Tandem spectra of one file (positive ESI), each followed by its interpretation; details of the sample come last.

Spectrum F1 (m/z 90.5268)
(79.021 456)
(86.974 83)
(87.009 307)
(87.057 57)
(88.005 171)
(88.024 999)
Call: Formula: undetermined. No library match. Eluted at 13.5 min.

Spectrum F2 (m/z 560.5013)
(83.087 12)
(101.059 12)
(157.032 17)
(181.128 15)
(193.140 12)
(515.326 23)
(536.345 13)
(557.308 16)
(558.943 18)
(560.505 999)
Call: Ion formula C34H67NNaO3+; adduct and structure open. This ion alone may not settle the call. Eluted at 12.6 min.

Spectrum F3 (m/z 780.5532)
(124.998 33)
(146.983 137) <C2H5NaO4P+>
(184.074 999)
(185.078 41)
(575.504 35)
(597.477 63)
(598.485 34)
(721.482 70) <C39H71NaO8P+ loss of C3H9N>
(722.481 26)
(780.553 323) <C42H80NNaO8P+ precursor>
Call: Ion formula probably C42H80NNaO8P+. Confidence 0.62. Eluted at 10.1 min.

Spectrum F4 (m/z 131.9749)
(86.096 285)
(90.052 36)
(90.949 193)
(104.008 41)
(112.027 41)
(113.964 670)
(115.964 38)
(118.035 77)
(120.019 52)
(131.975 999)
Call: Reads as inorganic or metal-containing ion. Confidence 0.80. Eluted at 13.9 min.

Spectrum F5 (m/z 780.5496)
(125.001 29)
(184.074 999) <C5H15NO4P+>
(185.077 51)
(780.550 37) <C44H79NO8P+ precursor>
Call: A weak lead: PC 36:5, C44H78NO8P, [M+H]+. A better scan would help confirm this. Confidence 0.50. Eluted at 11.3 min.

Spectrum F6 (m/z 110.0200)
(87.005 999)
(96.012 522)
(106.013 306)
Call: Probably not a sample metabolite as such: magnesium adduct ion, MgC2H7O2Na+. A better scan would help confirm this. Confidence 0.75. Eluted at 4.0 min.

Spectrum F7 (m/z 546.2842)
(106.050 468) <C3H8NO3+>
(184.074 999) <C5H15NO4P+>
(203.180 175) <C15H23+>
(287.236 182) <C20H31O+>
(361.273 537) <C23H37O3+>
(362.282 320) <C19H41NO3P+>
(505.235 155)
(528.269 150) <C26H43NO8P+ loss of H2O>
(544.344 512)
(546.288 445) <C26H45NO9P+ precursor>
Call: A weak lead: LPS 20:4, C26H44NO9P, [M+H]+. Confidence 0.56. Eluted at 7.9 min.

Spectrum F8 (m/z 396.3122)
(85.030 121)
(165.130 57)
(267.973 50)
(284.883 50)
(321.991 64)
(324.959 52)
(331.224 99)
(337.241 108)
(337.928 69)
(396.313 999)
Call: Ion formula probably C23H42NO4+. Eluted at 7.6 min.

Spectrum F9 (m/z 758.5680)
(124.950 30)
(124.997 39)
(184.074 999) <C5H15NO4P+>
(185.077 55)
(245.091 27)
(565.449 23)
(700.837 23)
(755.555 25)
(756.534 37)
(758.568 527) <C42H81NO8P+ precursor>
Call: Ion formula C42H81NO8P+; adduct and structure open. Likely class: Glycerophospholipids. Confidence 1.00. Eluted at 8.1 min.

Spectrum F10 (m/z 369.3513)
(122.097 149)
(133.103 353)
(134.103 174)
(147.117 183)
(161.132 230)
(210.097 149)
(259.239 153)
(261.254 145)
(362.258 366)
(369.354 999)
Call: Ion formula C27H45+; adduct and structure open. A better scan would help confirm this. Much of the strong signal is not assigned to this ion. Eluted at 10.5 min.

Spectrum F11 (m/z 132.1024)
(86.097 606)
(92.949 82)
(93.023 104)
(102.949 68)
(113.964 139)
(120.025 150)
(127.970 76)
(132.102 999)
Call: Ion formula C6H14NO2+; adduct and structure open. A better scan would help confirm this. Eluted at 7.5 min.

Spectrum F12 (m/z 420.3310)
(171.138 999) <C10H19O2+>
(172.142 111)
(184.073 118) <C9H12O4+•>
(263.118 38)
(343.205 36)
(380.250 58)
(389.259 134)
(389.763 37)
(390.267 38)
(403.312 119)
Call: Likely Triethylene glycol bis(2-ethylhexanoate), CCCCC(CC)C(=O)OCCOCCOCCOC(=O)C(CC)CCCC or a close isomer (C22H42O6, [M+NH4]+). Confidence 0.76. Eluted at 10.3 min.
Ranked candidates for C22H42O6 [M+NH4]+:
  Triethylene glycol bis(2-ethylhexanoate), CCCCC(CC)C(=O)OCCOCCOCCOC(=O)C(CC)CCCC, p=0.47
  2-[2-(2-octanoyloxyethoxy)ethoxy]ethyl octanoate, CCCCCCCC(=O)OCCOCCOCCOC(=O)CCCCCCC, p=0.04
  not listed, p=0.49

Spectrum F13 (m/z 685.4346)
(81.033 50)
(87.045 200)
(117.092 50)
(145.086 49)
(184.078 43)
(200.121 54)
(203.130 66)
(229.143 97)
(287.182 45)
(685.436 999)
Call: Ion formula probably C42H63NaO4P+. This ion alone may not settle the call. Eluted at 12.0 min.

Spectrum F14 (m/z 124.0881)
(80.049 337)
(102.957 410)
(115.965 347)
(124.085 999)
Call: Ion formula probably C6H10N3+. A better scan would help confirm this. Eluted at 10.0 min.

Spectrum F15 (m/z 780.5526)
(86.099 54)
(125.000 64) <C2H6O4P+>
(146.983 100) <C4H4O4P+>
(184.074 999) <C5H15NO4P+>
(185.077 78)
(575.504 45) <C37H67O4+>
(721.473 65)
(722.499 48)
(777.541 76)
(780.558 383) <C44H79NO8P+ precursor>
Call: Ion C44H79NO8P+, likely [M+H]+ of C44H78NO8P; structure open. Confidence 0.94. Eluted at 9.5 min.

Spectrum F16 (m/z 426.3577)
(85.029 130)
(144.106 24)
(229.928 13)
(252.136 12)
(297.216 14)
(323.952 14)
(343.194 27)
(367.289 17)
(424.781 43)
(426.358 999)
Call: Ion formula C25H48NO4+; adduct and structure open. Eluted at 8.8 min.

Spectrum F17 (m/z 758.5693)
(125.000 47) <C2H6O4P+>
(146.982 40)
(184.074 999) <C5H15NO4P+>
(185.077 51)
(572.481 33)
(754.543 65)
(755.545 119)
(756.496 104)
(756.995 39)
(758.572 258) <C42H81NO8P+ precursor>
Call: A weak lead: PC 34:2, C42H80NO8P, [M+H]+. Confidence 0.52. Eluted at 12.8 min.

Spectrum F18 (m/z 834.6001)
(146.982 62)
(184.074 999) <C5H15NO4P+>
(649.516 51)
(651.541 159)
(652.540 73)
(773.514 68)
(830.563 61)
(831.575 73)
(832.581 155)
(834.602 269) <C48H85NO8P+ precursor>
Call: Probably PC 40:6, C48H84NO8P, as [M+H]+. Confidence 0.89. Eluted at 13.1 min.

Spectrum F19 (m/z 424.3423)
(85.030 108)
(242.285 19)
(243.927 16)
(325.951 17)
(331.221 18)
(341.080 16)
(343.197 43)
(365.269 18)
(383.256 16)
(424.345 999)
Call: Ion formula probably C25H46NO4+. Eluted at 8.3 min.

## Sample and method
Sample origin: Mus musculus
Instrument: maXis
Preparation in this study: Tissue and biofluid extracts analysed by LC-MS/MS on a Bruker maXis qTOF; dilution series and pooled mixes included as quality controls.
Sample metadata: material: placenta
Study: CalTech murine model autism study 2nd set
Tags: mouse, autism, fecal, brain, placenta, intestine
